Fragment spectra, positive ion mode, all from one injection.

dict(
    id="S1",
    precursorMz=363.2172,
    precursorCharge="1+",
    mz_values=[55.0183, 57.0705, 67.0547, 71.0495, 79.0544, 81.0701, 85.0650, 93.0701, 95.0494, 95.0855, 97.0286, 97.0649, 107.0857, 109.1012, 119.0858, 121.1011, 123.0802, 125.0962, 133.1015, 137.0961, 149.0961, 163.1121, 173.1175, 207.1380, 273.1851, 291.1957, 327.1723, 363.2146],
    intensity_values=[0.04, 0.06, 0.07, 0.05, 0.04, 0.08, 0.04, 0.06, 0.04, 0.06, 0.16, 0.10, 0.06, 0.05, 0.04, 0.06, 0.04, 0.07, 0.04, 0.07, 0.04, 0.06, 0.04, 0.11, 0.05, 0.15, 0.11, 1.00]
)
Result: By mass alone: 173.1175 C9H17O3+, 163.1121 C11H15O+, 149.0961 C10H13O+, 137.0961 C9H13O+, 125.0962 C8H13O+, 119.0858 C9H11+, 109.1012 C8H13+, 107.0857 C8H11+, 97.0649 C6H9O+, 97.0286 C5H5O2+, 95.0855 C7H11+, 95.0494 C6H7O+, 93.0701 C7H9+, 85.0650 C5H9O+, 81.0701 C6H9+, 79.0544 C6H7+, 71.0495 C4H7O+, 67.0547 C5H7+, 57.0705 C4H9+, 55.0183 C3H3O+. No formula scored well. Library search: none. Retention 567 s.

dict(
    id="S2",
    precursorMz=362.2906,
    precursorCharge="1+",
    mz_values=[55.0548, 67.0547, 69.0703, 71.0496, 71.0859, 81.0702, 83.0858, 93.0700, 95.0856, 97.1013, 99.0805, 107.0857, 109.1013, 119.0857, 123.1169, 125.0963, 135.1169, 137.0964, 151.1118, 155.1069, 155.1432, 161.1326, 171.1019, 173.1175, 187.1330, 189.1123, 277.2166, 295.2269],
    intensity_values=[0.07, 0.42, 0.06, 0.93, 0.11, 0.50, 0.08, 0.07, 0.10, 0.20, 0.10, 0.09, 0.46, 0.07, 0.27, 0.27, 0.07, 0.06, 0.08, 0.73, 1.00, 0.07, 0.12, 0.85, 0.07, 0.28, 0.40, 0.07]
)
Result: A weak lead: FA 19:1;O3, C19H36O5, [M+NH4]+. Estimated probability 0.65. Retention 569 s.
Annotated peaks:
  m/z 295.2269 C18H31O3+ (CH9NO2 lost)
  m/z 277.2166 C18H29O2+ (CH11NO3 lost)
  m/z 189.1123 C9H17O4+ (C10H23NO lost)
  m/z 187.1330 C10H19O3+ (C9H21NO2 lost)
  m/z 173.1175 C9H17O3+ (C10H23NO2 lost)
  m/z 171.1019 C9H15O3+ (C10H25NO2 lost)
  m/z 161.1326 C12H17+
  m/z 155.1432 C10H19O+
  m/z 155.1069 C9H15O2+
  m/z 151.1118 C10H15O+
  m/z 137.0964 C9H13O+
  m/z 125.0963 C8H13O+
  m/z 123.1169 C9H15+
  m/z 119.0857 C9H11+
  m/z 109.1013 C8H13+
  m/z 107.0857 C8H11+
  m/z 99.0805 C6H11O+
  m/z 97.1013 C7H13+
  m/z 95.0856 C7H11+
  m/z 93.0700 C7H9+
  m/z 83.0858 C6H11+
  m/z 81.0702 C6H9+
  m/z 71.0859 C5H11+
  m/z 71.0496 C4H7O+
  m/z 69.0703 C5H9+
  m/z 67.0547 C5H7+
  m/z 55.0548 C4H7+

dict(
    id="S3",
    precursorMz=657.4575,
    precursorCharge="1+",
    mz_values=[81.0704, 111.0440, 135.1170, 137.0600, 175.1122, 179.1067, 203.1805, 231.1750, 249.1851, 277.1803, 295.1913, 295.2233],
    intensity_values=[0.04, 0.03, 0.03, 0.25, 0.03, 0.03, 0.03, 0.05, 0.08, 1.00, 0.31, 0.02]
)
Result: No formula scored well. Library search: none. Retention 570 s.

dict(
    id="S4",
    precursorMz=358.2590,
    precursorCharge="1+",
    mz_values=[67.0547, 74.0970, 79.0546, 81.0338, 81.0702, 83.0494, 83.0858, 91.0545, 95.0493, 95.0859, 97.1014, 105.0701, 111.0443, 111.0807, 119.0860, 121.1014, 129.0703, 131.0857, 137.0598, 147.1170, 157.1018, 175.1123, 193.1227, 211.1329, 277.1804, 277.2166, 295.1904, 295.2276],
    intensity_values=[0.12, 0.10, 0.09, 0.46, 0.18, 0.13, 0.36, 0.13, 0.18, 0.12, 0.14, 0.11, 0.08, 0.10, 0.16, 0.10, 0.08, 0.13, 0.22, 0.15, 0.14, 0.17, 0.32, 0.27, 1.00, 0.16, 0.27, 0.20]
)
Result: Best ion formula, uncertain: C19H36NO5+. This scan alone may not settle the call. Estimated probability 0.85. Retention 571 s.
Annotated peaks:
  m/z 295.2276 C18H31O3+ (CH5NO2 lost)
  m/z 295.1904 C17H27O4+ (C2H9NO lost)
  m/z 277.2166 C18H29O2+ (CH7NO3 lost)
  m/z 277.1804 C17H25O3+ (C2H11NO2 lost)
  m/z 211.1329 C12H19O3+ (C7H17NO2 lost)
  m/z 193.1227 C12H17O2+ (C7H19NO3 lost)
  m/z 175.1123 C12H15O+ (C7H21NO4 lost)
  m/z 157.1018 C12H13+
  m/z 147.1170 C11H15+
  m/z 137.0598 C8H9O2+
  m/z 131.0857 C10H11+
  m/z 129.0703 C10H9+
  m/z 119.0860 C9H11+
  m/z 111.0807 C7H11O+
  m/z 111.0443 C6H7O2+
  m/z 105.0701 C8H9+
  m/z 97.1014 C7H13+
  m/z 95.0859 C7H11+
  m/z 95.0493 C6H7O+
  m/z 91.0545 C7H7+
  m/z 83.0858 C6H11+
  m/z 83.0494 C5H7O+
  m/z 81.0702 C6H9+
  m/z 81.0338 C5H5O+
  m/z 79.0546 C6H7+
  m/z 74.0970 C4H12N+
  m/z 67.0547 C5H7+

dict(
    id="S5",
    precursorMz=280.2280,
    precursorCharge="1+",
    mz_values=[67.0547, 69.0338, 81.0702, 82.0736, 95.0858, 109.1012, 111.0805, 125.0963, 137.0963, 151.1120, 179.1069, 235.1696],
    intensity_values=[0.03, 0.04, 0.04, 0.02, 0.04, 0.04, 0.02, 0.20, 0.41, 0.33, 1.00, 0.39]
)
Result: Best ion formula, uncertain: C17H30NO2+. Estimated probability 0.60. Retention 576 s.
Annotated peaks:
  m/z 235.1696 C15H23O2+ (C2H7N lost)
  m/z 179.1069 C11H15O2+ (C6H15N lost)
  m/z 151.1120 C10H15O+ (C7H15NO lost)
  m/z 137.0963 C9H13O+ (C8H17NO lost)
  m/z 125.0963 C8H13O+ (C9H17NO lost)
  m/z 95.0858 C7H11+ (C10H19NO2 lost)

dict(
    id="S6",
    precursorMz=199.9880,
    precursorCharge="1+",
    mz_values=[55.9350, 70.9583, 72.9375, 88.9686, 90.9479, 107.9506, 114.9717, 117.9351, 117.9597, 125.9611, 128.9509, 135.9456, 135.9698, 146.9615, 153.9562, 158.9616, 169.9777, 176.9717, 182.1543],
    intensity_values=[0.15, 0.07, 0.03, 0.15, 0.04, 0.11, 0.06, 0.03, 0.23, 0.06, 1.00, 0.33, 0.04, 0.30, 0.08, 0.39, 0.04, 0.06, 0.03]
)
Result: Reads as inorganic or metal-containing ion. Estimated probability 0.80. Retention 576 s.

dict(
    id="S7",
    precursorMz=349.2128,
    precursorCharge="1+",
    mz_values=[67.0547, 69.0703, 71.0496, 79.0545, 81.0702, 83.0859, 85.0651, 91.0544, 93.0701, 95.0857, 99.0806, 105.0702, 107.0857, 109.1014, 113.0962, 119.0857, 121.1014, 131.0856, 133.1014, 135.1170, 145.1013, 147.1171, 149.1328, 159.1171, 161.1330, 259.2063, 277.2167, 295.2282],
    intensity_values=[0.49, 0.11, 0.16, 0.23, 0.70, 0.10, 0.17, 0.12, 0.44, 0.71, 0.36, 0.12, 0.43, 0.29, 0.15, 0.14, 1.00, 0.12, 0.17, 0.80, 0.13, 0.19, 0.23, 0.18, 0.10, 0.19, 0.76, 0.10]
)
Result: By mass alone: 161.1330 C12H17+, 159.1171 C12H15+, 149.1328 C11H17+, 147.1171 C11H15+, 145.1013 C11H13+, 131.0856 C10H11+, 119.0857 C9H11+, 113.0962 C7H13O+, 109.1014 C8H13+, 107.0857 C8H11+, 105.0702 C8H9+, 99.0806 C6H11O+, 95.0857 C7H11+, 93.0701 C7H9+, 91.0544 C7H7+, 85.0651 C5H9O+, 83.0859 C6H11+, 81.0702 C6H9+, 79.0545 C6H7+, 71.0496 C4H7O+, 69.0703 C5H9+, 67.0547 C5H7+. No formula scored well. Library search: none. Retention 577 s.

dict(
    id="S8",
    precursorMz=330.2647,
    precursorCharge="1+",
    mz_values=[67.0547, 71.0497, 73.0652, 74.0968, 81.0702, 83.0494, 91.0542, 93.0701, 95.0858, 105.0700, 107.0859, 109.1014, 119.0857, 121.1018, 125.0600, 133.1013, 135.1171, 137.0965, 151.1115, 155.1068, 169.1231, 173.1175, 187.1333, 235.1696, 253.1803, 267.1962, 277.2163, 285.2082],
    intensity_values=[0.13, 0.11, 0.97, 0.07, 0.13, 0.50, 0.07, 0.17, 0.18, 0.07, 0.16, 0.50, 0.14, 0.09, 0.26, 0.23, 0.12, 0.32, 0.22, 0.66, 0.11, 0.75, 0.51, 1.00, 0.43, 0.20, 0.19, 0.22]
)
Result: C18H36NO4+; most likely C18H32O4 as [M+NH4]+. No structure assigned. Estimated probability 0.83. Retention 578 s.
Annotated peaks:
  m/z 277.2163 C18H29O2+ (2 H2O + NH3 lost)
  m/z 267.1962 C16H27O3+ (C2H9NO lost)
  m/z 253.1803 C15H25O3+ (C3H11NO lost)
  m/z 235.1696 C15H23O2+ (C3H13NO2 lost)
  m/z 187.1333 C10H19O3+ (C8H17NO lost)
  m/z 173.1175 C9H17O3+ (C9H19NO lost)
  m/z 169.1231 C10H17O2+ (C8H19NO2 lost)
  m/z 155.1068 C9H15O2+ (C9H21NO2 lost)
  m/z 151.1115 C10H15O+ (C8H21NO3 lost)
  m/z 137.0965 C9H13O+ (C9H23NO3 lost)
  m/z 125.0600 C7H9O2+
  m/z 119.0857 C9H11+
  m/z 109.1014 C8H13+
  m/z 107.0859 C8H11+
  m/z 105.0700 C8H9+
  m/z 95.0858 C7H11+
  m/z 93.0701 C7H9+
  m/z 91.0542 C7H7+
  m/z 83.0494 C5H7O+
  m/z 81.0702 C6H9+
  m/z 73.0652 C4H9O+
  m/z 71.0497 C4H7O+
  m/z 67.0547 C5H7+

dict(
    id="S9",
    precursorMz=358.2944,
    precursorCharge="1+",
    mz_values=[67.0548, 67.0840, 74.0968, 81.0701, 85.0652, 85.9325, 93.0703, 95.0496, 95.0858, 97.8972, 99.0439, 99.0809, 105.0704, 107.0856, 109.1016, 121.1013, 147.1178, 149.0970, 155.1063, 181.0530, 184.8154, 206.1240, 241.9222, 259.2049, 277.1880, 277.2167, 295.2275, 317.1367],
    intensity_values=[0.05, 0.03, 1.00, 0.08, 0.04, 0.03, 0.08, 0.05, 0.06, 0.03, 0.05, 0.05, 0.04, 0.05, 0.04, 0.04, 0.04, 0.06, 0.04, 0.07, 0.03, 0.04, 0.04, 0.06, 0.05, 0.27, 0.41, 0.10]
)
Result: By mass alone: 107.0856 C8H11+, 99.0439 C5H7O2+, 95.0858 C7H11+, 93.0703 C7H9+, 81.0701 C6H9+, 74.0968 C4H12N+, 67.0548 C5H7+. Ranked ion formulas (unconfirmed): C20H40NO4+ (84% of fragment height). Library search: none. Retention 579 s.

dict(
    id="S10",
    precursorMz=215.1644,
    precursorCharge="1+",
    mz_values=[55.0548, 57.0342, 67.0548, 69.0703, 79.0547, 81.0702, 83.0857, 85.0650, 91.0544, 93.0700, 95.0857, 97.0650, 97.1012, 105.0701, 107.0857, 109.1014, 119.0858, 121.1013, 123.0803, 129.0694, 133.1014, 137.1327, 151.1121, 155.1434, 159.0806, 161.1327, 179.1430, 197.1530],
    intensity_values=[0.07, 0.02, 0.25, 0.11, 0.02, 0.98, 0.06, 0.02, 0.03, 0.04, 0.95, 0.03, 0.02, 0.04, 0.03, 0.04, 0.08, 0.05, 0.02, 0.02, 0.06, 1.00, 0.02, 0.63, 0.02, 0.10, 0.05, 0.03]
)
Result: C12H23O3+; most likely C12H22O3 as [M+H]+. No structure assigned. Estimated probability 0.96. Retention 579 s.
Annotated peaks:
  m/z 179.1430 C12H19O+ (2 H2O lost)
  m/z 161.1327 C12H17+ (3 H2O lost)
  m/z 155.1434 C10H19O+ (C2H4O2 lost)
  m/z 137.1327 C10H17+ (C2H6O3 lost)
  m/z 119.0858 C9H11+ (C3H12O3 lost)
  m/z 109.1014 C8H13+ (C4H10O3 lost)
  m/z 95.0857 C7H11+ (C5H12O3 lost)
  m/z 93.0700 C7H9+ (C5H14O3 lost)
  m/z 83.0857 C6H11+ (C6H12O3 lost)
  m/z 81.0702 C6H9+ (C6H14O3 lost)
  m/z 69.0703 C5H9+ (C7H14O3 lost)
  m/z 67.0548 C5H7+ (C7H16O3 lost)
  m/z 55.0548 C4H7+ (C8H16O3 lost)

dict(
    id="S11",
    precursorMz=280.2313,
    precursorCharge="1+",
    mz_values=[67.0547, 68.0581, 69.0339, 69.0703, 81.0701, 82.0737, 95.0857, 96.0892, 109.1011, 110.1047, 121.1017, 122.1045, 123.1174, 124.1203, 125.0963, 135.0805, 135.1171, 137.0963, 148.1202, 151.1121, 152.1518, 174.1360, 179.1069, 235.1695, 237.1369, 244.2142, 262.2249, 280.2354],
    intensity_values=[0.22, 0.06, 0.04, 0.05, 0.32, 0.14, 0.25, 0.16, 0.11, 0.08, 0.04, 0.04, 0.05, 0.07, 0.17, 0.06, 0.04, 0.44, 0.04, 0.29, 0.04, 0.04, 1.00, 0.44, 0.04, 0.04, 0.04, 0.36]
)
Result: By mass alone: 67.0547 C5H7+. No formula scored well. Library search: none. Retention 580 s.

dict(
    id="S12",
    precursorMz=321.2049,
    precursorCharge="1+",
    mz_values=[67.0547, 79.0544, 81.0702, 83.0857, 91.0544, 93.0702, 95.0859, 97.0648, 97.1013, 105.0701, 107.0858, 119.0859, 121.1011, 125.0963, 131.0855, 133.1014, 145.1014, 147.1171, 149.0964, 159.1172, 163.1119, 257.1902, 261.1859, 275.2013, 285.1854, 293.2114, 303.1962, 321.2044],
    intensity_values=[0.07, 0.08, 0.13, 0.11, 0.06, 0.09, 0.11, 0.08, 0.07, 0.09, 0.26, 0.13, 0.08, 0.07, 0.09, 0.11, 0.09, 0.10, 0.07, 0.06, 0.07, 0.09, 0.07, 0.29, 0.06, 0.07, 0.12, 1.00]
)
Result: Neutral losses: CH2O2 + H2O to 257.1902. By mass alone: 163.1119 C11H15O+, 159.1172 C12H15+, 149.0964 C10H13O+, 147.1171 C11H15+, 145.1014 C11H13+, 131.0855 C10H11+, 125.0963 C8H13O+, 119.0859 C9H11+, 107.0858 C8H11+, 105.0701 C8H9+, 97.1013 C7H13+, 97.0648 C6H9O+, 95.0859 C7H11+, 93.0702 C7H9+, 91.0544 C7H7+, 83.0857 C6H11+, 81.0702 C6H9+, 79.0544 C6H7+, 67.0547 C5H7+. No formula scored well. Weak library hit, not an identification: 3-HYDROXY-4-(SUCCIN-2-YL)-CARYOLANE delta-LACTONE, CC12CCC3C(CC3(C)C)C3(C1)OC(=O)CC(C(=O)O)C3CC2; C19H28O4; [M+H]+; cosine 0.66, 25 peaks. Retention 580 s.

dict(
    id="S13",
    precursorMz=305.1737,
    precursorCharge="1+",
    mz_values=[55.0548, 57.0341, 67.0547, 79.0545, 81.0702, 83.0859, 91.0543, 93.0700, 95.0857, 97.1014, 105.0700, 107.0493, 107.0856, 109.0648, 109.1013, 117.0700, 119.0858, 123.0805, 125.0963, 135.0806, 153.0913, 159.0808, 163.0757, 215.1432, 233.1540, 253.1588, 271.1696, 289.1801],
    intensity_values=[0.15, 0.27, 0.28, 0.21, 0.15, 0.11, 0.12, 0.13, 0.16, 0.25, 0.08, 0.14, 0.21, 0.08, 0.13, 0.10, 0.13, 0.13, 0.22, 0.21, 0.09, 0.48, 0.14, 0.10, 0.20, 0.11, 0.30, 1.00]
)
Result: Best ion formula, uncertain: C18H25O4+. Estimated probability 0.74. Retention 583 s.
Annotated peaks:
  m/z 233.1540 C15H21O2+ (C3H4O2 lost)
  m/z 215.1432 C15H19O+ (C3H6O3 lost)
  m/z 163.0757 C10H11O2+ (C8H14O2 lost)
  m/z 159.0808 C11H11O+ (C7H14O3 lost)
  m/z 153.0913 C9H13O2+ (C9H12O2 lost)
  m/z 135.0806 C9H11O+ (C9H14O3 lost)
  m/z 125.0963 C8H13O+ (C10H12O3 lost)
  m/z 123.0805 C8H11O+ (C10H14O3 lost)
  m/z 119.0858 C9H11+ (C9H14O4 lost)
  m/z 117.0700 C9H9+ (C9H16O4 lost)
  m/z 109.1013 C8H13+ (C10H12O4 lost)
  m/z 109.0648 C7H9O+ (C11H16O3 lost)
  m/z 107.0856 C8H11+ (C10H14O4 lost)
  m/z 107.0493 C7H7O+ (C11H18O3 lost)
  m/z 105.0700 C8H9+
  m/z 97.1014 C7H13+
  m/z 95.0857 C7H11+
  m/z 93.0700 C7H9+
  m/z 91.0543 C7H7+
  m/z 83.0859 C6H11+
  m/z 81.0702 C6H9+
  m/z 79.0545 C6H7+
  m/z 67.0547 C5H7+
  m/z 57.0341 C3H5O+
  m/z 55.0548 C4H7+

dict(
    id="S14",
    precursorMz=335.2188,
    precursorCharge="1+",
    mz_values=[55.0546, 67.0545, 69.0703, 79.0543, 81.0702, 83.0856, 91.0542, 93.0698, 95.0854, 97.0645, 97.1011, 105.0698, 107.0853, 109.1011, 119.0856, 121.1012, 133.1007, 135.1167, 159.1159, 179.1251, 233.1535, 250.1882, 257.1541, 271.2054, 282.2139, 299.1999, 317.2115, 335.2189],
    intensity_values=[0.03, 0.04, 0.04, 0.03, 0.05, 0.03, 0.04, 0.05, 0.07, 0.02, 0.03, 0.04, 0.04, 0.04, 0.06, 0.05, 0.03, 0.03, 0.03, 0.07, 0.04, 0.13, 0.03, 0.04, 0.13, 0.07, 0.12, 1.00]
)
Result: Best ion formula, uncertain: C18H32NaO4+. Another ion of the same compound would help confirm this. Estimated probability 0.68. Retention 584 s.
Annotated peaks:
  m/z 335.2189 C18H32NaO4+ (precursor)
  m/z 233.1535 C15H21O2+ (C3H11NaO2 lost)
  m/z 119.0856 C9H11+
  m/z 109.1011 C8H13+
  m/z 107.0853 C8H11+
  m/z 105.0698 C8H9+
  m/z 97.1011 C7H13+
  m/z 97.0645 C6H9O+
  m/z 95.0854 C7H11+
  m/z 93.0698 C7H9+
  m/z 91.0542 C7H7+
  m/z 83.0856 C6H11+
  m/z 81.0702 C6H9+
  m/z 79.0543 C6H7+
  m/z 69.0703 C5H9+
  m/z 67.0545 C5H7+
  m/z 55.0546 C4H7+

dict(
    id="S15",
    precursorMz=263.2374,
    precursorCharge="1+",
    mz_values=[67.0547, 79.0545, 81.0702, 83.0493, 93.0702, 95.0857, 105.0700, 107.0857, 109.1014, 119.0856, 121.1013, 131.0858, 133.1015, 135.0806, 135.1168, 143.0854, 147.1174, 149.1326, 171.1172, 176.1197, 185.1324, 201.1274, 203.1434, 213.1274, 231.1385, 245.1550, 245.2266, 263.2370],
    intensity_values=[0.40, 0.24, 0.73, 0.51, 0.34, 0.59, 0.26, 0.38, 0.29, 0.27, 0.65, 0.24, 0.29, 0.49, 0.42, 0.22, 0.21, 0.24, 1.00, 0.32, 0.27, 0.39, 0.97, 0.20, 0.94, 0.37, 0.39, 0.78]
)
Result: Composition C18H31O+; not identified further. Estimated probability 0.99. Retention 586 s.
Annotated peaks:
  m/z 263.2370 C18H31O+ (precursor)
  m/z 245.2266 C18H29+ (H2O lost)
  m/z 149.1326 C11H17+ (C7H14O lost)
  m/z 147.1174 C11H15+ (C7H16O lost)
  m/z 135.0806 C9H11O+ (C9H20 lost)
  m/z 131.0858 C10H11+ (C8H20O lost)
  m/z 119.0856 C9H11+ (C9H20O lost)
  m/z 109.1014 C8H13+ (C10H18O lost)
  m/z 107.0857 C8H11+ (C10H20O lost)
  m/z 105.0700 C8H9+ (C10H22O lost)
  m/z 95.0857 C7H11+ (C11H20O lost)
  m/z 93.0702 C7H9+ (C11H22O lost)
  m/z 83.0493 C5H7O+ (C13H24 lost)
  m/z 81.0702 C6H9+ (C12H22O lost)
  m/z 79.0545 C6H7+ (C12H24O lost)
  m/z 67.0547 C5H7+ (C13H24O lost)

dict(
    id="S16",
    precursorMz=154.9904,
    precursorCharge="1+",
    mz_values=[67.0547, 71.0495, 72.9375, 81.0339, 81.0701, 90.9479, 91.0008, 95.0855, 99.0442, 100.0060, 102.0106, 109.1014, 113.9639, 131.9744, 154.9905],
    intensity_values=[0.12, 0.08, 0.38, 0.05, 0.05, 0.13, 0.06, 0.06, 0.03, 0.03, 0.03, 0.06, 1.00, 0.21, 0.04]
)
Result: Reads as inorganic or metal-containing ion. Estimated probability 0.80. Retention 593 s.

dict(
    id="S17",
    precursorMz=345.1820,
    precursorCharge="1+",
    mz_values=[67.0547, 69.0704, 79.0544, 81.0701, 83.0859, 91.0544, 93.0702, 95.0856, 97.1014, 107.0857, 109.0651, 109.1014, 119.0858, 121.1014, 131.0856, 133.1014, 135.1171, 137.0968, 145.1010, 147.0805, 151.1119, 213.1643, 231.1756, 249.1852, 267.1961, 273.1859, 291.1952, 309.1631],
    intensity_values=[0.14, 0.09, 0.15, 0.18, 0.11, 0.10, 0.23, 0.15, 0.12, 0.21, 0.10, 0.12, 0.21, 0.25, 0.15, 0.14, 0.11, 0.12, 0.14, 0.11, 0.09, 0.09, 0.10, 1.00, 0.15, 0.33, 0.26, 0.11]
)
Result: By mass alone: 151.1119 C10H15O+, 145.1010 C11H13+, 137.0968 C9H13O+, 131.0856 C10H11+, 119.0858 C9H11+, 109.1014 C8H13+, 109.0651 C7H9O+, 107.0857 C8H11+, 97.1014 C7H13+, 95.0856 C7H11+, 93.0702 C7H9+, 91.0544 C7H7+, 83.0859 C6H11+, 81.0701 C6H9+, 79.0544 C6H7+, 69.0704 C5H9+, 67.0547 C5H7+. Ranked ion formulas (unconfirmed): C19H25N2O4+ (90% of fragment height). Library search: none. Retention 593 s.

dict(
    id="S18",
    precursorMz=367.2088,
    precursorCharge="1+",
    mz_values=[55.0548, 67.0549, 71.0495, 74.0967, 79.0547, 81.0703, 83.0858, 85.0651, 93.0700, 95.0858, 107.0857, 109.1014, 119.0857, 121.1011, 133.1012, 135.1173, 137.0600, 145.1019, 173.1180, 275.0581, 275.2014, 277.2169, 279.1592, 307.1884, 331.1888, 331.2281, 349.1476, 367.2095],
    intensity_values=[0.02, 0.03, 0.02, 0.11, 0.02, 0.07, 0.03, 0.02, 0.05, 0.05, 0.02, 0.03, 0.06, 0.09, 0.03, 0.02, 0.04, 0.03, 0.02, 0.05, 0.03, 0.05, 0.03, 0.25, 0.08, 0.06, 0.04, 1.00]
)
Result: C18H32NaO6+; most likely C18H32O6 as [M+Na]+. No structure assigned. Another ion of the same compound would help confirm this. Estimated probability 0.89. Retention 593 s.
Annotated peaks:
  m/z 367.2095 C18H32NaO6+ (precursor)
  m/z 307.1884 C16H28NaO4+ (C2H4O2 lost)
  m/z 279.1592 C16H23O4+ (C2H9NaO2 lost)
  m/z 275.2014 C18H27O2+ (H5NaO4 lost)
  m/z 173.1180 C9H17O3+ (C9H15NaO3 lost)
  m/z 145.1019 C11H13+
  m/z 137.0600 C8H9O2+
  m/z 119.0857 C9H11+
  m/z 109.1014 C8H13+
  m/z 107.0857 C8H11+
  m/z 95.0858 C7H11+
  m/z 93.0700 C7H9+
  m/z 85.0651 C5H9O+
  m/z 83.0858 C6H11+
  m/z 81.0703 C6H9+
  m/z 79.0547 C6H7+
  m/z 71.0495 C4H7O+
  m/z 67.0549 C5H7+
  m/z 55.0548 C4H7+

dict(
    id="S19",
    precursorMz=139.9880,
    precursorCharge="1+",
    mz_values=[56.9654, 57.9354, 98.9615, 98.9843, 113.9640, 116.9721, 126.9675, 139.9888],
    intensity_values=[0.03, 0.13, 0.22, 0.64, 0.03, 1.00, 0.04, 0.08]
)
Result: Reads as inorganic or metal-containing ion. Estimated probability 0.80. Retention 594 s.

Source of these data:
MS platform: Q Exactive
Study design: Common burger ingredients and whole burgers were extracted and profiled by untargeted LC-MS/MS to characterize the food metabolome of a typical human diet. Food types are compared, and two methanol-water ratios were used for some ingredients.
Material: Pickles
Extract: methanol-water 1:1
Method: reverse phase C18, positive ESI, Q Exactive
Dataset: Burger ingredients common human diet
Keywords: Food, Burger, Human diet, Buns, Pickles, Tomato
